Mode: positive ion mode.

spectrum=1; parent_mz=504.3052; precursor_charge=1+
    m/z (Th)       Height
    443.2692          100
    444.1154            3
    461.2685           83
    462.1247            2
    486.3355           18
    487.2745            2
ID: Tentative composition C23H48NNaO7P+. Much of the strong signal is not assigned to this ion. Elutes at 25.4 min.

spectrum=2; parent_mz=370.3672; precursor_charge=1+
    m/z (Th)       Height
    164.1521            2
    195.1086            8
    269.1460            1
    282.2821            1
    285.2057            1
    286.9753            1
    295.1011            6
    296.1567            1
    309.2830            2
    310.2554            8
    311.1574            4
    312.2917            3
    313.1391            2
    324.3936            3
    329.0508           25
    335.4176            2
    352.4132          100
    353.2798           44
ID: Tentative composition C23H48NO2+. Much of the strong signal is not assigned to this ion. Elutes at 25.5 min.

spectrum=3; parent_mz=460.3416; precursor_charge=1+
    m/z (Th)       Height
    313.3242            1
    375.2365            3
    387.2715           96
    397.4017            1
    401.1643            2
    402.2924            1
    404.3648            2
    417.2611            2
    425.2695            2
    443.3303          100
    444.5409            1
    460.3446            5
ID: Tentative composition C28H46NO4+. A better scan would help confirm this. Much of the strong signal is not assigned to this ion. Elutes at 26.0 min.

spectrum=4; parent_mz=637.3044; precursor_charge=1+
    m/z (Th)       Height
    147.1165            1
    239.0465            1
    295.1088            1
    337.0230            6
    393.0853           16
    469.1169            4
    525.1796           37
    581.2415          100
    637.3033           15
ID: Neutral losses: C4H8 to 581.2415. Tentative formulas, best first: C29H49O15+ (92% of fragment height). The first would be C29H48O15 as [M+H]+. Under C29H49O15+: peaks explained: 581.2415 C25H41O15+, 525.1796 C21H33O15+, 469.1169 C17H25O15+, 393.0853 C11H21O15+, 337.0230 C7H13O15+. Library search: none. Elutes at 25.1 min.

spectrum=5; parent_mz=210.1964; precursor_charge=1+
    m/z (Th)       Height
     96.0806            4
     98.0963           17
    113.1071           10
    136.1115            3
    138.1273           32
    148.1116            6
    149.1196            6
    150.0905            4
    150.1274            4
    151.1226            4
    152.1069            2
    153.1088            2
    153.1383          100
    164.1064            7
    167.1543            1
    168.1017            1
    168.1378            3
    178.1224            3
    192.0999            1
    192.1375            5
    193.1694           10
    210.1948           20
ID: Likely formula C12H23N3 ([M+H]+, ion C12H24N3+). Elutes at 26.1 min.
Peaks:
- 210.1948: precursor
- 193.1694: C12H21N2+
- 153.1383: C9H17N2+
- 138.1273: C9H16N+
- 113.1071: C6H13N2+
- 98.0963: C6H12N+
- 96.0806: C6H10N+

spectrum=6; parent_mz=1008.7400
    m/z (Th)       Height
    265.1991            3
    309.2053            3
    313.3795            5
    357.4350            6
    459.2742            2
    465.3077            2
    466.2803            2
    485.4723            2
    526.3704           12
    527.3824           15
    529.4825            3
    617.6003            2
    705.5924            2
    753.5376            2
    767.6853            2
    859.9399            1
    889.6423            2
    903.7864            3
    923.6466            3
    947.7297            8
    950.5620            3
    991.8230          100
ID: Tentative composition C50H106NO18+. A better scan would help confirm this. Much of the strong signal is not assigned to this ion. Elutes at 25.5 min.

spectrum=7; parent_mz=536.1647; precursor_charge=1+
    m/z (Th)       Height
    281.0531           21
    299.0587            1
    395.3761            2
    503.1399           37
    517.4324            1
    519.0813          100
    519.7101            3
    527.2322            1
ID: Likely siloxane background ion. A better scan would help confirm this. Elutes at 26.3 min.

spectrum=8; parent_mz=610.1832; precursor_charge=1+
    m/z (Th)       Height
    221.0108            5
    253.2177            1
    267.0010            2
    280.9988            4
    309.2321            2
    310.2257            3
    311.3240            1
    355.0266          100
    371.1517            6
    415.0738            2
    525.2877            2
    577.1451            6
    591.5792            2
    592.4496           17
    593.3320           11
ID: Likely siloxane background ion. A better scan would help confirm this. Elutes at 26.4 min.

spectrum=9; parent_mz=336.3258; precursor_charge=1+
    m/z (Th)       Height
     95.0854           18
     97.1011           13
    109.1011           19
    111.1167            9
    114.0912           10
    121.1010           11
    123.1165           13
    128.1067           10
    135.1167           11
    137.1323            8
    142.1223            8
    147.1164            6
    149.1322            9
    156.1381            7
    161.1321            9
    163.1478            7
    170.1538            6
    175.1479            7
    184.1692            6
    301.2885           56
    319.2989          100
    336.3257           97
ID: Composition C22H42NO+; not identified further. Elutes at 25.3 min.
Peaks:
- 336.3257: precursor
- 319.2989: C22H39O+
- 301.2885: C22H37+
- 184.1692: C11H22NO+
- 175.1479: C13H19+
- 170.1538: C10H20NO+
- 163.1478: C12H19+
- 161.1321: C12H17+
- 156.1381: C9H18NO+
- 149.1322: C11H17+
- 147.1164: C11H15+
- 142.1223: C8H16NO+
- 137.1323: C10H17+
- 135.1167: C10H15+
- 128.1067: C7H14NO+
- 123.1165: C9H15+
- 121.1010: C9H13+
- 114.0912: C6H12NO+
- 111.1167: C8H15+
- 109.1011: C8H13+
- 97.1011: C7H13+
- 95.0854: C7H11+

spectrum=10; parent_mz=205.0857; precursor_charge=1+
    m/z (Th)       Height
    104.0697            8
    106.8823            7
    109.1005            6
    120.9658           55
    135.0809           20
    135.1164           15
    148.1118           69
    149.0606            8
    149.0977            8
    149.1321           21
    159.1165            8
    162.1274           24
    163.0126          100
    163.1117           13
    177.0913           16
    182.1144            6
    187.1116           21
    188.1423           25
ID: Tentative composition C12H13O3+. This spectrum alone may not be enough to confirm it. Elutes at 25.8 min.

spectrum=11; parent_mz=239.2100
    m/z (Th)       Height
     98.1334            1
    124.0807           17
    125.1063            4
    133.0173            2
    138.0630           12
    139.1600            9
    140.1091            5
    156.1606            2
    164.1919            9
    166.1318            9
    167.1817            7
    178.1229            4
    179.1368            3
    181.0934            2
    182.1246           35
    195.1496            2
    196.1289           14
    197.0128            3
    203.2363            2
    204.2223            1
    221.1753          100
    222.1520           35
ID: Tentative composition C14H27N2O+. A better scan would help confirm this. Much of the strong signal is not assigned to this ion. Elutes at 25.7 min.

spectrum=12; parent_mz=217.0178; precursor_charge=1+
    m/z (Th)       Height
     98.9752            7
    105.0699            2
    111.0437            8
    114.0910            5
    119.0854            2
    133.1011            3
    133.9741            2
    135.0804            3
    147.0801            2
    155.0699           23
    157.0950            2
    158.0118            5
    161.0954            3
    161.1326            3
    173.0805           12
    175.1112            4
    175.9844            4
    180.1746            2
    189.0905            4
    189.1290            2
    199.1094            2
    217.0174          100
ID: Formula: undetermined. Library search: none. Elutes at 25.9 min.

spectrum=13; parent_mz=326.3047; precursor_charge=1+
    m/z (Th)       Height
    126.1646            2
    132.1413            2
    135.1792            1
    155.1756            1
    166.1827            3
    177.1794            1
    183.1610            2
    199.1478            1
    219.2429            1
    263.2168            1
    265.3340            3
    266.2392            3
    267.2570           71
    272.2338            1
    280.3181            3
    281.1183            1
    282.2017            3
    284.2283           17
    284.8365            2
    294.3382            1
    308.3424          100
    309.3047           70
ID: Tentative composition C20H40NO2+. Elutes at 25.3 min.

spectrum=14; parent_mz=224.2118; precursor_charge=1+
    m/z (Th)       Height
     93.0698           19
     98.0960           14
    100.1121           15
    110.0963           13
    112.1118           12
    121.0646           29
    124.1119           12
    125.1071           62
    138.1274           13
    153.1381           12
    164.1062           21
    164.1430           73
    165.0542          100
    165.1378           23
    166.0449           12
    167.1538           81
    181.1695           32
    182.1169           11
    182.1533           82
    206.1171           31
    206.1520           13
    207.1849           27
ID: Tentative composition C13H26N3+. This spectrum alone may not be enough to confirm it. Elutes at 25.6 min.
Peaks:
- 207.1849: C13H23N2+
- 181.1695: C11H21N2+
- 167.1538: C10H19N2+
- 165.1378: C10H17N2+
- 164.1430: C11H18N+
- 153.1381: C9H17N2+
- 138.1274: C9H16N+
- 125.1071: C7H13N2+
- 124.1119: C8H14N+
- 112.1118: C7H14N+
- 110.0963: C7H12N+
- 100.1121: C6H14N+
- 98.0960: C6H12N+
- 93.0698: C7H9+

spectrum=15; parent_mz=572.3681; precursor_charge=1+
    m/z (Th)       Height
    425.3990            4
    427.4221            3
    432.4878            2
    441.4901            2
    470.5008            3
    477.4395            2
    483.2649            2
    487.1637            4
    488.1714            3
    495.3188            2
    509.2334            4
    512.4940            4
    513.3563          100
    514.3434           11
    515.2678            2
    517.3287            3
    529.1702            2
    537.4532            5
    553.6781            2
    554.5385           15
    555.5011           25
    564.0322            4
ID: Likely formula C28H56NO7P ([M+Na]+, ion C28H56NNaO7P+). Likely class: Glycerophospholipids. A better scan would help confirm this. Elutes at 25.5 min.
Peaks:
- 514.3434: C28H51O6P+•
- 425.3990: C27H53O3+

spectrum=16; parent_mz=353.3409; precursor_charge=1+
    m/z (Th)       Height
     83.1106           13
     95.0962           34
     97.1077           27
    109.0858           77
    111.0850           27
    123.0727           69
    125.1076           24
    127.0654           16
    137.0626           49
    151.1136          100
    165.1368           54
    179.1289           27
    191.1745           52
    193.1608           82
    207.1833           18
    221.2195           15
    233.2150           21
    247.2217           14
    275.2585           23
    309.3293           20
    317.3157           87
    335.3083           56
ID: Composition C23H45O2+; not identified further. A better scan would help confirm this. Much of the strong signal is not assigned to this ion. Elutes at 24.9 min.

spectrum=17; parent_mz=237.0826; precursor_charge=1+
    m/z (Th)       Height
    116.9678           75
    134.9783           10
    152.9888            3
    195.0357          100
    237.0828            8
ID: Reads as calcium adduct ion (CaC8H21O3S+). Elutes at 25.0 min.

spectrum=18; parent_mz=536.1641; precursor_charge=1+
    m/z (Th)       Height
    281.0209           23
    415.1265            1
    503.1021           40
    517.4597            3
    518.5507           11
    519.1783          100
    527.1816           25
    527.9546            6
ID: Likely siloxane background ion. A better scan would help confirm this. Elutes at 25.0 min.

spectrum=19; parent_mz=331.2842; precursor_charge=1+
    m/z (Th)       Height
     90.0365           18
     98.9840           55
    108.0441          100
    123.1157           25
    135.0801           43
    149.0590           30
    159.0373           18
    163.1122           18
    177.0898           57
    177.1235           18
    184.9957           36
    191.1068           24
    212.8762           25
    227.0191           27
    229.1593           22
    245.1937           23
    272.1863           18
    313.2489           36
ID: Tentative composition C19H39O4+. This ion alone may not settle the call. Elutes at 26.1 min.

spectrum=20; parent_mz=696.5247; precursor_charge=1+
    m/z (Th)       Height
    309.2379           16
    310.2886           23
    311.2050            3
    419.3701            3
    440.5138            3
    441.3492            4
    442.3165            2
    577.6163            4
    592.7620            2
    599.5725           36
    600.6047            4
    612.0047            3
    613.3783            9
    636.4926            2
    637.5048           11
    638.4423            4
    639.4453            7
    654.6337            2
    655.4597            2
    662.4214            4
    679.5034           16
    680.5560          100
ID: Composition C36H74NO11+; not identified further. A better scan would help confirm this. Much of the strong signal is not assigned to this ion. Elutes at 25.8 min.

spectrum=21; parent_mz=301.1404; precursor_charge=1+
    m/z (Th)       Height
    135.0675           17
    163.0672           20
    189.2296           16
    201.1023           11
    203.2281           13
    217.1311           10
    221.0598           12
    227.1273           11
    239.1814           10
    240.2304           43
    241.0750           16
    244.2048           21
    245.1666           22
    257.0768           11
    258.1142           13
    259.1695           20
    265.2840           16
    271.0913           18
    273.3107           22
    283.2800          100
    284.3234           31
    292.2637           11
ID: Tentative composition C16H22NaO4+. Much of the strong signal is not assigned to this ion. Elutes at 24.9 min.

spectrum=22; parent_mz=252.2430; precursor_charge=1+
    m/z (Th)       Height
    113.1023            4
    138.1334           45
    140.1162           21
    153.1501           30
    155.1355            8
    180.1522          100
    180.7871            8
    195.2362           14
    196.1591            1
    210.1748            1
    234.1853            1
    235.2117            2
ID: Composition C15H30N3+; not identified further. A better scan would help confirm this. Much of the strong signal is not assigned to this ion. Elutes at 25.5 min.

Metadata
Organism: Homo sapiens
MS platform: LTQ Orbitrap Velos
Preparation in this study: MPLEx chloroform/methanol extraction; lipid (organic) phase analysed by LC-MS/MS on LTQ Orbitrap Velos, positive mode, HSS T3 column.
Study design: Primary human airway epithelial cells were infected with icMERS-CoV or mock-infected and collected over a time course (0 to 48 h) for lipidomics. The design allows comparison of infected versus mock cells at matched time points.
Sample metadata: time: 36 h; treatment: mock infection; material: primary human airway epithelial cells; extract: MPLEx chloroform/methanol, organic phase; method: lipidomics, positive mode, LTQ Orbitrap Velos, HSS T3 column
Dataset: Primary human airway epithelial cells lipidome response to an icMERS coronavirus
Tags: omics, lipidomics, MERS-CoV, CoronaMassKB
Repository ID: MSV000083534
